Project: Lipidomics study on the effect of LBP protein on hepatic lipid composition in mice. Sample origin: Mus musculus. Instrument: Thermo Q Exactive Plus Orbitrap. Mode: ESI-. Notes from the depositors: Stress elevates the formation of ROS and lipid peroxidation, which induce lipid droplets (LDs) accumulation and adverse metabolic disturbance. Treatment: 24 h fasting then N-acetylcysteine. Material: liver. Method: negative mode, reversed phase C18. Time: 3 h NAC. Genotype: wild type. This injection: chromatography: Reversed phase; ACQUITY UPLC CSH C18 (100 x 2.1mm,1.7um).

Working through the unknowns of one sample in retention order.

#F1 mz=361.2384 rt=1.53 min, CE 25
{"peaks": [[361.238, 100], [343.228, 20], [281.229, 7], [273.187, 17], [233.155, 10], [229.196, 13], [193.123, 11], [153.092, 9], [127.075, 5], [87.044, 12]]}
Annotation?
A weak lead: FA 22:5;O2, C22H34O4, [M-H]-. Confidence 0.60.
Peak assignments: 361.238 C22H33O4- precursor; 343.228 C22H31O3- loss of H2O; 273.187 C18H25O2- loss of C4H8O2; 233.155 C15H21O2-; 229.196 C17H25-; 193.123 C12H17O2-; 153.092 C9H13O2-; 87.044 C4H7O2-

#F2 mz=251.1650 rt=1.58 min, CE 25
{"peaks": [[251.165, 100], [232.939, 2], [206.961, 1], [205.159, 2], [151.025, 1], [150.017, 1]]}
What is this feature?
Composition C15H23O3-; not identified further. A better scan would help confirm this.

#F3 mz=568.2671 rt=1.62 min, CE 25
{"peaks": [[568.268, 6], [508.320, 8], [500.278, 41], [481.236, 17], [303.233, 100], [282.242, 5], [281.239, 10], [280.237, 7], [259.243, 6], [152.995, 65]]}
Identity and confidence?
Ion formula probably C28H43NO9P-. Confidence 0.75.
Peak assignments: 568.268 C28H43NO9P- precursor; 481.236 C25H38O7P- loss of C3H5NO2; 303.233 C20H31O2-; 259.243 C19H31-; 152.995 C3H6O5P-

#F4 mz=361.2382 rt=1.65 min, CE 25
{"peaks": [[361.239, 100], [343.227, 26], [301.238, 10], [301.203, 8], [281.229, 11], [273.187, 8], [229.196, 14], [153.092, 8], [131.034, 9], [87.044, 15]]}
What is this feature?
A weak lead: FA 22:5;O2, C22H34O4, [M-H]-. Confidence 0.60.
Peak assignments: 361.239 C22H33O4- precursor; 343.227 C22H31O3- loss of H2O; 229.196 C17H25-; 153.092 C9H13O2-; 131.034 C5H7O4-

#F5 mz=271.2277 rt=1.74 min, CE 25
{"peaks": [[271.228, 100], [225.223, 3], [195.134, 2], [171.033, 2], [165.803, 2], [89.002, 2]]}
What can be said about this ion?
Composition C16H31O3-; not identified further.

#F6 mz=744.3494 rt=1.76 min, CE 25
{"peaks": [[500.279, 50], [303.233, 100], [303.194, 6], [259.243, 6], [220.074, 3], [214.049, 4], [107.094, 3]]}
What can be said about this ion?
No formula scored well. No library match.

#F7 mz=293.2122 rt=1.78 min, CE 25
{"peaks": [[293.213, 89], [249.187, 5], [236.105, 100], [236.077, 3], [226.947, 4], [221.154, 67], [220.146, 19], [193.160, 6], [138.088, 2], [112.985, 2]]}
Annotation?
Composition C18H29O3-; not identified further. A better scan would help confirm this.

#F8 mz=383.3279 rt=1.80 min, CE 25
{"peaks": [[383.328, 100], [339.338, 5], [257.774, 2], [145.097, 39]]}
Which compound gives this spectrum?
Ion formula probably C22H43N2O3-. Confidence 0.59.
Ranked candidates for C22H44N2O3 [M-H]-: 2-amino-6-(hexadecanoylamino)hexanoic acid, CCCCCCCCCCCCCCCC(=O)NCCCCC(N)C(=O)O: 0.30; Lys-C16:0, CCCCCCCCCCCCCCCC(=O)NC(CCCCN)C(=O)O: 0.08; something else: 0.62
Peak assignments: 383.328 C22H43N2O3- precursor; 339.338 C21H43N2O- loss of CO2; 145.097 C6H13N2O2-

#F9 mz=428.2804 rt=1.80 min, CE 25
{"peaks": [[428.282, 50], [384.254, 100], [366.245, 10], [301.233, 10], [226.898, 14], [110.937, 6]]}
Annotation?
Likely formula C26H39NO4 ([M-H]-, ion C26H38NO4-). Confidence 0.89.
Ranked candidates for C26H39NO4 [M-H]-: Antibiotic PF 1052, CCC(C)C1C(=O)C(=C(O)C2C3C(C)CC(C)CC3C=CC2C2(C)OC2C)C(=O)N1C: 0.49; Trichobotrysin A, CCC(C)C1C(=O)C(=C(O)C2C3C(C)CCCC3C=C(C)C2C2(C)OC2C)C(=O)N1C: 0.15; CC1=CC2CC(C)CC(C)C2C(C(O)=C2C(=O)C(C(C)C)N(C)C2=O)C1C1(C)OC1C: 0.05; CC(C)NC(=O)CCCC=CCC1C(O)CC(O)C1C=CC(O)CCc1ccccc1: 0.04; something else: 0.27
Peak assignments: 428.282 C26H38NO4- precursor; 384.254 C24H34NO3- loss of C2H4O; 366.245 C24H32NO2- loss of C2H6O2

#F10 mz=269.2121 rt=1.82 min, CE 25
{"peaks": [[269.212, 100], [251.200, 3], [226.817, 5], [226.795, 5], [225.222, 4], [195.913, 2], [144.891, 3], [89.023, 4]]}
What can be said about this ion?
Composition C16H29O3-; not identified further. A better scan would help confirm this.

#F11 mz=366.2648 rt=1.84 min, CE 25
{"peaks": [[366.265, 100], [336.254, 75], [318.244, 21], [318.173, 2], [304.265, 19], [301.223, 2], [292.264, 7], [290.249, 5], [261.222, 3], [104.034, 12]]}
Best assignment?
A weak lead: FA 18:2 amide of serine, C21H37NO4, [M-H]-. Confidence 0.66.
Peak assignments: 366.265 C21H36NO4- precursor; 336.254 C20H34NO3- loss of CH2O; 318.244 C20H32NO2- loss of CH4O2; 304.265 C20H34NO- loss of CH2O3; 292.264 C19H34NO- loss of C2H2O3; 290.249 C19H32NO- loss of C2H4O3; 261.222 C18H29O-; 104.034 C3H6NO3-

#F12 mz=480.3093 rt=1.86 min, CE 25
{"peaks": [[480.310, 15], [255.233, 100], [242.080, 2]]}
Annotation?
Likely formula C23H48NO7P ([M-H]-, ion C23H47NO7P-). Confidence 0.98.
Ranked candidates for C23H48NO7P [M-H]-: CCCCCCCCCCCCCCCC(=O)OCC(O)COP(=O)(O)OCCN(C)C: 0.30; something else: 0.70
Peak assignments: 480.310 C23H47NO7P- precursor; 255.233 C16H31O2-

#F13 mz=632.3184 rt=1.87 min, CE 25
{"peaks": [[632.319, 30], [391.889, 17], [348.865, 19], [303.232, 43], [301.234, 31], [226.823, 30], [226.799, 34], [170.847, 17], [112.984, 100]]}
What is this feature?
Ion formula probably C28H52NNaO11P-. Another ion of the same compound would help confirm this.

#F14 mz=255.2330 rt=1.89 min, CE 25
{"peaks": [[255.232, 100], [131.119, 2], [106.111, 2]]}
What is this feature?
Ion formula probably C16H31O2-. A better scan would help confirm this.

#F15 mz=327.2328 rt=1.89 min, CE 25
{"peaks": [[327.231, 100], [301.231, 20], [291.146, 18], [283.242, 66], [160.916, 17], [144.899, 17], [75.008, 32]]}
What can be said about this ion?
Ion formula probably C22H31O2-. May be an in-source fragment.

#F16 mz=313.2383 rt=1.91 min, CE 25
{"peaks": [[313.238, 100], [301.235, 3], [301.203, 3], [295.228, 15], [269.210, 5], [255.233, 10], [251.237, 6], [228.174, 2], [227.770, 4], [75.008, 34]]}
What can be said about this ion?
Likely formula C18H34O4 ([M-H]-, ion C18H33O4-).

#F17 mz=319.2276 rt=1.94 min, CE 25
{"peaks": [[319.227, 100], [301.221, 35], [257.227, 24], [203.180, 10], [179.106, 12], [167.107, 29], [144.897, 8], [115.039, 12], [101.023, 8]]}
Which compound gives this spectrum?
Composition C20H31O3-; not identified further. Confidence 1.00.
Peak assignments: 319.227 C20H31O3- precursor; 257.227 C19H29- loss of CH2O3; 203.180 C15H23-; 167.107 C10H15O2-; 115.039 C5H7O3-

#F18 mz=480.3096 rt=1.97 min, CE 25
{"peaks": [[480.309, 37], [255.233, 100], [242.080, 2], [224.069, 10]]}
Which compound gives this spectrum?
Likely formula C23H48NO7P ([M-H]-, ion C23H47NO7P-). Class: Glycerophospholipids. Confidence 0.99.
Ranked candidates for C23H48NO7P [M-H]-: CCCCCCCCCCCCCCCC(=O)OCC(O)COP(=O)(O)OCCN(C)C: 0.30; something else: 0.70
Peak assignments: 480.309 C23H47NO7P- precursor; 255.233 C16H31O2-; 224.069 C7H15NO5P-

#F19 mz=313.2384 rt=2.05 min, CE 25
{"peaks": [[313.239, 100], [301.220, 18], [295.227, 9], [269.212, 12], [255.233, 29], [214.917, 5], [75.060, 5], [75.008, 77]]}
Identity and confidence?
Likely formula C18H34O4 ([M-H]-, ion C18H33O4-).

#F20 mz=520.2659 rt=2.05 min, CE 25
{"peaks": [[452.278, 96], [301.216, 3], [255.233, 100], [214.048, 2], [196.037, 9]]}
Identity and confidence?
A weak lead: LPE 16:0, C21H44NO7P, [M-H+HCOONa]-. Another ion of the same compound would help confirm this. Confidence 0.62.
Peak assignments: 452.278 C21H43NO7P- loss of CHNaO2; 255.233 C16H31O2-

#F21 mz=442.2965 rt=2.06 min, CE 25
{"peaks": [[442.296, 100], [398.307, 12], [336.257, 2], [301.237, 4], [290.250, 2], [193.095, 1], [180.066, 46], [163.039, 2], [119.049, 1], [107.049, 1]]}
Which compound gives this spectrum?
Probably FA 18:2 amide of tyrosine, C27H41NO4, as [M-H]-. Confidence 0.70.
Peak assignments: 442.296 C27H40NO4- precursor; 398.307 C26H40NO2- loss of CO2; 180.066 C9H10NO3-

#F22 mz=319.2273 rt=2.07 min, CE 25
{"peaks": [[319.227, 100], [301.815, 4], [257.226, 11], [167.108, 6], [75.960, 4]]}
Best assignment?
Ion formula probably C20H31O3-. Confidence 0.52.
Peak assignments: 319.227 C20H31O3- precursor; 257.226 C19H29- loss of CH2O3; 167.108 C10H15O2-

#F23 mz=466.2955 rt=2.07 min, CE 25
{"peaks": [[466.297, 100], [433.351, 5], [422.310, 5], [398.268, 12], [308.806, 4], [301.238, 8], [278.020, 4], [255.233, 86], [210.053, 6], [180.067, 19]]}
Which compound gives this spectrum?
Candidate ion formulas, none certain: C22H45NO7P- (score 0.42, explains 69%). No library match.

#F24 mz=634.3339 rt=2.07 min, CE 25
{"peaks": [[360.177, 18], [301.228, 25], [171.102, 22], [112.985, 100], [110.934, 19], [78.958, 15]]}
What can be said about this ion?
Ion formula probably C28H54NNaO11P-. Another ion of the same compound would help confirm this. Confidence 0.76.
Peak assignments: 171.102 C9H15O3-; 112.985 C2H2NaO4-; 78.958 O3P-

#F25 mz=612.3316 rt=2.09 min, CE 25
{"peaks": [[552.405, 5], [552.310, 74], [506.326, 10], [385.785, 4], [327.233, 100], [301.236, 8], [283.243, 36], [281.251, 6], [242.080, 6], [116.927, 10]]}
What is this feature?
Composition C31H51NO9P-; not identified further. Class: Glycerophospholipids. Confidence 0.99.
Peak assignments: 552.310 C29H47NO7P- loss of C2H4O2; 327.233 C22H31O2-; 283.243 C21H31-; 242.080 C7H17NO6P-

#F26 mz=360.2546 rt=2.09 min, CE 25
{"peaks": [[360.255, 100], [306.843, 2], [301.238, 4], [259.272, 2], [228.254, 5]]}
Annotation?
Ion formula probably C22H34NO3-. A better scan would help confirm this.

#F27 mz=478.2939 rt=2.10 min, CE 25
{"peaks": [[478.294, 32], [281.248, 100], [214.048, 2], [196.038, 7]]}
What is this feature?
A weak lead: LPE 18:1, C23H46NO7P, [M-H]-. Confidence 0.56.
Peak assignments: 478.294 C23H45NO7P- precursor; 281.248 C18H33O2-; 196.038 C5H11NO5P-

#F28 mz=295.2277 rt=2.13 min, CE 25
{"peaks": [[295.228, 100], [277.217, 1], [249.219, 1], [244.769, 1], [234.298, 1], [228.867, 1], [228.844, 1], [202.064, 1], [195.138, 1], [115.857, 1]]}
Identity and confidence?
Composition C18H31O3-; not identified further.

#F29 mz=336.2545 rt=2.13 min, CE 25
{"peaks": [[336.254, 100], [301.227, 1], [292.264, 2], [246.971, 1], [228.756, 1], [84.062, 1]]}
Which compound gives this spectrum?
Ion formula probably C20H34NO3-.

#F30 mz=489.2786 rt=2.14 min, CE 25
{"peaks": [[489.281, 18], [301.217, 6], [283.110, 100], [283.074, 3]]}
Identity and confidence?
Ion formula probably C28H42O5P-. A better scan would help confirm this. Confidence 0.80.
Peak assignments: 489.281 C28H42O5P- precursor; 301.217 C20H29O2-; 283.110 C14H20O4P-

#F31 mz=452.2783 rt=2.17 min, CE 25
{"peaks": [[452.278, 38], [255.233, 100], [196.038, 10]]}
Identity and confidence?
Probably LPE 16:0, C21H44NO7P, as [M-H]-. Confidence 0.78.
Peak assignments: 452.278 C21H43NO7P- precursor; 255.233 C16H31O2-; 196.038 C5H11NO5P-

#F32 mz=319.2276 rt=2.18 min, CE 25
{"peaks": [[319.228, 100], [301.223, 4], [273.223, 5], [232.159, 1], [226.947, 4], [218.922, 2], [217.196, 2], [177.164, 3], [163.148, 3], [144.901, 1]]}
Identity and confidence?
Ion formula probably C20H31O3-.

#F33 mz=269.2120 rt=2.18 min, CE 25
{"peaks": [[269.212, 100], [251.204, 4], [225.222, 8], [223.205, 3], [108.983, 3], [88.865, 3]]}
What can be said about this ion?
Composition C16H29O3-; not identified further.

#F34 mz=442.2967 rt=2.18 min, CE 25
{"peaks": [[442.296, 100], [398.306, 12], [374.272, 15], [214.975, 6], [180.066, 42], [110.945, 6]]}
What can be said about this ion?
A weak lead: FA 18:2 amide of tyrosine, C27H41NO4, [M-H]-. Confidence 0.58.
Peak assignments: 442.296 C27H40NO4- precursor; 398.306 C26H40NO2- loss of CO2; 180.066 C9H10NO3-
